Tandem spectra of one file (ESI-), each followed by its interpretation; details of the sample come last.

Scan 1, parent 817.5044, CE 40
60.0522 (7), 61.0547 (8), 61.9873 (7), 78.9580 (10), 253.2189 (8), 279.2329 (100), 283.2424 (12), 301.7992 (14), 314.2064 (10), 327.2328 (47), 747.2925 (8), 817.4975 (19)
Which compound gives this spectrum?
Tentative composition C46H74O10P-. RT = 225 s.
Assigned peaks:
817.4975 precursor
327.2328 C22H31O2-
283.2424 C21H31-
279.2329 C18H31O2-
78.9580 O3P-

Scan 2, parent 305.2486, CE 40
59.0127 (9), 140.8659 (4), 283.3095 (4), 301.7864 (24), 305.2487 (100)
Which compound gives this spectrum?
Tentative composition C20H33O2-. A better scan would help confirm this. RT = 227 s

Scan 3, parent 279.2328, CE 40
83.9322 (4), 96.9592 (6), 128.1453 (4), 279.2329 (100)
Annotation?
The ion is C18H31O2-. A better scan would help confirm this. RT = 230 s

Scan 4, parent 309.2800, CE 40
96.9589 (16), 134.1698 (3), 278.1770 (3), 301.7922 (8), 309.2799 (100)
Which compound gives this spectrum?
Tentative composition C20H37O2-. RT = 225 s

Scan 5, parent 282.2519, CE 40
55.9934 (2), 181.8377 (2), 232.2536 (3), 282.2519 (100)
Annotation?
Tentative composition C18H33O2-. What was isolated is the M+1 isotope of that ion. RT = 224 s

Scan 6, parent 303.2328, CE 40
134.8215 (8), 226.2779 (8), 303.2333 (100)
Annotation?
Tentative composition C20H31O2-. A better scan would help confirm this. RT = 229 s

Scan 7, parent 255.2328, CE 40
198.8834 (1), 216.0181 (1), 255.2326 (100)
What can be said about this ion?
Tentative composition C16H31O2-. A better scan would help confirm this. RT = 224 s

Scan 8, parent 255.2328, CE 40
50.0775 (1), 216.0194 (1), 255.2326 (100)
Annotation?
Tentative composition C16H31O2-. A better scan would help confirm this. RT = 228 s

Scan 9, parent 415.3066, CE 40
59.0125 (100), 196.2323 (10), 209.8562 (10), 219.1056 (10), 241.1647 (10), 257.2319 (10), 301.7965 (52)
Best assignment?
Tentative composition C23H43O6-. A better scan would help confirm this. RT = 227 s

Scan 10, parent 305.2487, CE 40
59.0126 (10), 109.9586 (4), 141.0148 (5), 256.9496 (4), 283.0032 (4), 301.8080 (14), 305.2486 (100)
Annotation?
Tentative composition C20H33O2-. A better scan would help confirm this. RT = 222 s

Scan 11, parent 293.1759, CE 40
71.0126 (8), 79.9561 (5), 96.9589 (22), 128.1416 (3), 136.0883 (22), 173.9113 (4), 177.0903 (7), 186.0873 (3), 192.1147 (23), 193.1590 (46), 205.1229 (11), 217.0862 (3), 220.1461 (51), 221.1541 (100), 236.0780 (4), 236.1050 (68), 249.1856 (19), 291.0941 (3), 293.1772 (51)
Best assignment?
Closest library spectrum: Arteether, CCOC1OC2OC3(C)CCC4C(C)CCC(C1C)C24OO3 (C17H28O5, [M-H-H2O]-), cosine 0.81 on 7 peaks; too weak to name it. Formula candidates: C17H25O4-, score 0.91. The first would be C17H26O4 as [M-H]-. If C17H25O4-: fragment formulas: 249.1856 C16H25O2-, 221.1541 C14H21O2-, 205.1229 C13H17O2-, 193.1590 C13H21O-. Precursor loses CO2 to 249.1856. RT = 223 s

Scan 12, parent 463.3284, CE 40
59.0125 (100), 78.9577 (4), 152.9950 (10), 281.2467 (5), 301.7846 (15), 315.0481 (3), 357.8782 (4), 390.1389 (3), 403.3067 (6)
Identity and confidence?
Tentative composition C24H47O8-. A better scan would help confirm this. RT = 223 s

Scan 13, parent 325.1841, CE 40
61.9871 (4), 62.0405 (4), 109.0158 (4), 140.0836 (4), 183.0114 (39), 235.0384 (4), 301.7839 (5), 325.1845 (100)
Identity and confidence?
The ion is C18H29O3S-. Class: Benzene and substituted derivatives. A better scan would help confirm this. (p = 0.92). RT = 226 s.
Assigned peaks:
325.1845 precursor
183.0114 C8H7O3S-

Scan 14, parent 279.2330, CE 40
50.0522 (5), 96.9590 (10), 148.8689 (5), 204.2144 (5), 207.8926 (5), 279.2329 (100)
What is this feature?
The ion is C18H31O2-. May be an in-source fragment. RT = 225 s

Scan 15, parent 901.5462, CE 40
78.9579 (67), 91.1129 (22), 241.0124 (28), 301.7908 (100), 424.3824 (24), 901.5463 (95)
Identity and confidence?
Tentative composition C47H82O14P-. RT = 223 s

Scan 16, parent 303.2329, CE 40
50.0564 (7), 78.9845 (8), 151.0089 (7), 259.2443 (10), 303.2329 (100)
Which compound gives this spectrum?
The ion is C20H31O2-. A better scan would help confirm this. RT = 225 s

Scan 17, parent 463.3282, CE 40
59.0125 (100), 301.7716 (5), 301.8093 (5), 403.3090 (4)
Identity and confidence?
Tentative composition C24H47O8-. A better scan would help confirm this. RT = 227 s

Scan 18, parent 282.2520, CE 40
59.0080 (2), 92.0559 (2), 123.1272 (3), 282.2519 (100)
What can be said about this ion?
Tentative composition C18H33O2-. What was isolated is the M+1 isotope of that ion. RT = 228 s

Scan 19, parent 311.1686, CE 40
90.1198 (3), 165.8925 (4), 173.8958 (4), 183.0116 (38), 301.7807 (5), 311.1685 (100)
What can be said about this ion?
C17H27O3S-; most likely C17H28O3S as [M-H]-. No structure assigned. Class: Benzene and substituted derivatives. A better scan would help confirm this. (p = 0.93). RT = 226 s.
Assigned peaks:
311.1685 precursor
183.0116 C8H7O3S-
Possible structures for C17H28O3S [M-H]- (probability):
4-undecan-3-ylbenzenesulfonic acid, CCCCCCCCC(CC)c1ccc(S(=O)(=O)O)cc1 12%
4-undecan-6-ylbenzenesulfonic acid, CCCCCC(CCCCC)c1ccc(S(=O)(=O)O)cc1 10%
C11-LAS, CCCCCCC(CCCC)c1ccc(S(=O)(=O)O)cc1 6%
4-undecan-2-ylbenzenesulfonic acid, CCCCCCCCCC(C)c1ccc(S(=O)(=O)O)cc1 6%
other 66%

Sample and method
Species: Homo sapiens; Rickettsia parkeri
Mass spectrometer: Thermo Q Exactive HF hybrid Orbitrap
Treatment: Rickettsia parkeri infection
Strain: A549
Time: 4 days
Material: A549 cells
Project: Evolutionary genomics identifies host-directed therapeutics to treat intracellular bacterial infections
